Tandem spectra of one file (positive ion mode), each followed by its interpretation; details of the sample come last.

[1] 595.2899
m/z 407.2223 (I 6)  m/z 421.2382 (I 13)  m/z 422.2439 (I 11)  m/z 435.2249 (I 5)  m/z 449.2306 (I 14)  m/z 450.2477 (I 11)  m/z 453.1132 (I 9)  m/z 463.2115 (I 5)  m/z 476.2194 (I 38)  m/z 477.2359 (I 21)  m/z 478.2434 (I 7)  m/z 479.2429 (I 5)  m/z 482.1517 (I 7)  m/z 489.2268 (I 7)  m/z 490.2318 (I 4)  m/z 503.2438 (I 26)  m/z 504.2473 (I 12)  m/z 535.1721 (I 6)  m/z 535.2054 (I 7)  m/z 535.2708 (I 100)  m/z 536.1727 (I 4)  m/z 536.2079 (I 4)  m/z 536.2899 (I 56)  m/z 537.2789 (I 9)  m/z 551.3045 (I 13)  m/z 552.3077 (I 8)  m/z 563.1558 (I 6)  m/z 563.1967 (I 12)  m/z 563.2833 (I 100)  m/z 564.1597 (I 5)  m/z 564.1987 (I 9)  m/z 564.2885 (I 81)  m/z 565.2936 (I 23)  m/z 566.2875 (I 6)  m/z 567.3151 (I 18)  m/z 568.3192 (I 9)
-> Ion formula probably C35H39N4O5+. RT = 22.1 min

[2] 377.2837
m/z 69.0695 (I 2)[C5H9+]  m/z 71.0855 (I 1)[C5H11+]  m/z 83.0856 (I 3)[C6H11+]  m/z 109.1019 (I 1)[C8H13+]  m/z 133.1017 (I 2)[C10H13+]  m/z 143.0855 (I 2)[C11H11+]  m/z 155.0855 (I 2)[C12H11+]  m/z 157.1021 (I 1)  m/z 169.1016 (I 1)[C13H13+]  m/z 181.1012 (I 5)[C14H13+]  m/z 193.1021 (I 2)  m/z 195.1171 (I 2)[C15H15+]  m/z 205.1021 (I 1)  m/z 207.1168 (I 2)[C16H15+]  m/z 209.1331 (I 6)[C16H17+]  m/z 219.1181 (I 1)  m/z 221.1322 (I 4)[C17H17+]  m/z 223.1105 (I 2)  m/z 223.1476 (I 3)[C17H19+]  m/z 232.1232 (I 2)  m/z 233.1339 (I 3)  m/z 235.1482 (I 1)[C18H19+]  m/z 237.1268 (I 3)[C17H17O+]  m/z 237.1645 (I 2)[C18H21+]  m/z 247.1483 (I 16)[C19H19+]  m/z 249.1281 (I 5)[C18H17O+]  m/z 251.1443 (I 2)  m/z 261.1637 (I 1)[C20H21+]  m/z 264.1503 (I 3)[C19H20O+•]  m/z 265.1590 (I 7)[C19H21O+]  m/z 335.2733 (I 2)[C25H35+ loss of C2H2O]  m/z 349.2541 (I 3)  m/z 359.2731 (I 3)[C27H35+ loss of H2O]  m/z 361.2519 (I 2)[C26H33O+ loss of CH4]  m/z 362.2653 (I 2)  m/z 377.2839 (I 100)[C27H37O+ precursor]
-> Ion formula probably C27H37O+. RT = 22.7 min

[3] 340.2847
m/z 67.0541 (I 2)  m/z 69.0697 (I 5)[C5H9+]  m/z 81.0695 (I 6)[C6H9+]  m/z 83.0854 (I 7)[C6H11+]  m/z 90.0547 (I 100)[C3H8NO2+]  m/z 93.0697 (I 3)  m/z 95.0854 (I 7)[C7H11+]  m/z 97.0645 (I 3)  m/z 97.1008 (I 7)[C7H13+]  m/z 107.0854 (I 5)[C8H11+]  m/z 109.1010 (I 5)[C8H13+]  m/z 111.1167 (I 4)  m/z 121.1009 (I 14)[C9H13+]  m/z 123.1170 (I 3)  m/z 135.1166 (I 11)[C10H15+]  m/z 149.1326 (I 6)[C11H17+]  m/z 163.1479 (I 4)  m/z 233.2262 (I 6)[C17H29+]  m/z 280.2633 (I 7)[C18H34NO+ loss of C2H4O2]  m/z 340.2846 (I 3)[C20H38NO3+ precursor]
-> A weak lead: FA 17:1 amide of alanine, C20H37NO3, [M+H]+. RT = 23.6 min

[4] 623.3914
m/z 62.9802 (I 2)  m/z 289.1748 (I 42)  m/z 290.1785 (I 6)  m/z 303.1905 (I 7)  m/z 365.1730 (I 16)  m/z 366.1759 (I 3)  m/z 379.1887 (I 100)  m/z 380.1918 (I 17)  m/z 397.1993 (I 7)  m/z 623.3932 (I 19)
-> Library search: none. No formula scored well. RT = 24.8 min

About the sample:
Source given for the study: environmental samples
MS platform: Q Exactive
Preparation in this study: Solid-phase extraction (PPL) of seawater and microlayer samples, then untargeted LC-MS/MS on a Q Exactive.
Material: total organic matter
Setting: seaspray mesocosm
Extract: solid-phase extraction (PPL)
Dataset: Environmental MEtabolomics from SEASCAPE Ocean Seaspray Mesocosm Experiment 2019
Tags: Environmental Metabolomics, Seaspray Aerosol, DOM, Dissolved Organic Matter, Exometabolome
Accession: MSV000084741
